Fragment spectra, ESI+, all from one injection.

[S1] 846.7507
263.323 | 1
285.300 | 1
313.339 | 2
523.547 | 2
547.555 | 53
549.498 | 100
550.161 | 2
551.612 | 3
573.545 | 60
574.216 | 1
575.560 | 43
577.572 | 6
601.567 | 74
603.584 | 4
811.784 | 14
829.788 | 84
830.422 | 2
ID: Best ion formula, uncertain: C53H100NO6+. Elutes at 1641 s.

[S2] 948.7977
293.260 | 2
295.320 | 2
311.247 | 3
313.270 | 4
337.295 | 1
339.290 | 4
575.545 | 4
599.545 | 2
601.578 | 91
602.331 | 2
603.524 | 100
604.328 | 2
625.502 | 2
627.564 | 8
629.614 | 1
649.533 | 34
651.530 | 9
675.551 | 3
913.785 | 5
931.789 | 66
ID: Composition C61H106NO6+; not identified further. Elutes at 1643 s.

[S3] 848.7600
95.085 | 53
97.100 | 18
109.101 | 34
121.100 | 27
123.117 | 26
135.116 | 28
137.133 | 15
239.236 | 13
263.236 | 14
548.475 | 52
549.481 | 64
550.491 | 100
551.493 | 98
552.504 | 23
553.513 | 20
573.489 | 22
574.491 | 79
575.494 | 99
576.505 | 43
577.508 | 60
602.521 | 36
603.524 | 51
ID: Best ion formula, uncertain: C53H100NO6+. What was isolated is the M+2 isotope of that ion. Elutes at 1643 s.

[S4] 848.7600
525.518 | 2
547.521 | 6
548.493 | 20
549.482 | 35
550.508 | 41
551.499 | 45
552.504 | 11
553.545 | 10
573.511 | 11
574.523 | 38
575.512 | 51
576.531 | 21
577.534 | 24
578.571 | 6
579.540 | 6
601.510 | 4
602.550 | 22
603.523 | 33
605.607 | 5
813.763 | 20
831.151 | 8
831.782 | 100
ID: Best ion formula, uncertain: C53H100NO6+. What was isolated is the M+2 isotope of that ion. Elutes at 1643 s.

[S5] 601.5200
93.069 | 21 C7H9+
95.085 | 73 C7H11+
97.101 | 21 C7H13+
107.085 | 19 C8H11+
109.101 | 46 C8H13+
111.117 | 9 C8H15+
121.101 | 40 C9H13+
123.117 | 27 C9H15+
133.101 | 13 C10H13+
135.117 | 35 C10H15+
137.132 | 13 C10H17+
147.117 | 10 C11H15+
149.132 | 20 C11H17+
151.148 | 8 C11H19+
161.132 | 11 C12H17+
163.148 | 12 C12H19+
175.148 | 9 C13H19+
245.226 | 8 C18H29+
247.242 | 10 C18H31+
263.236 | 22 C18H31O+
265.252 | 18 C18H33O+
601.517 | 100 C39H69O4+ (precursor)
ID: Likely formula C39H70O5 ([M+H-H2O]+, ion C39H69O4+). Elutes at 1645 s.

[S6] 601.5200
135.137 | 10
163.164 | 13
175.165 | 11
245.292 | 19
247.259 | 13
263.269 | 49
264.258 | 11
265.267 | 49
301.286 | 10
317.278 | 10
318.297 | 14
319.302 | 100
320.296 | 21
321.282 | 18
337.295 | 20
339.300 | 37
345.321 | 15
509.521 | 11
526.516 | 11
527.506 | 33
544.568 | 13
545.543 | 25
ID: Best ion formula, uncertain: C39H69O4+. A better scan would help confirm this. Elutes at 1645 s.

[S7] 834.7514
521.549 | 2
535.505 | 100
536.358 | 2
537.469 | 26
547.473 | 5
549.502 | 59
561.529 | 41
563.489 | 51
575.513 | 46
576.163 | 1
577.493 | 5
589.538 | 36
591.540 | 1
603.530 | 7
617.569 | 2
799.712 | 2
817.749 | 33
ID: Composition C52H100NO6+; not identified further. A better scan would help confirm this. Elutes at 1647 s.

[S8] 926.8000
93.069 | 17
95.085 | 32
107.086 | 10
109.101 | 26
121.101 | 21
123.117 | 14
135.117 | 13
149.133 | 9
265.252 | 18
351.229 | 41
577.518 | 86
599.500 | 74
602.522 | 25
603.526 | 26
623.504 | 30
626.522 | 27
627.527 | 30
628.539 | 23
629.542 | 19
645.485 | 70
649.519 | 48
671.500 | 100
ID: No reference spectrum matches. No confident formula. Fragments with one fitting formula: 149.133 C11H17+, 135.117 C10H15+, 123.117 C9H15+, 121.101 C9H13+, 109.101 C8H13+, 107.086 C8H11+, 95.085 C7H11+, 93.069 C7H9+. Elutes at 1649 s.

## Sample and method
Source: Homo sapiens
MS platform: LTQ Velos ETD
Run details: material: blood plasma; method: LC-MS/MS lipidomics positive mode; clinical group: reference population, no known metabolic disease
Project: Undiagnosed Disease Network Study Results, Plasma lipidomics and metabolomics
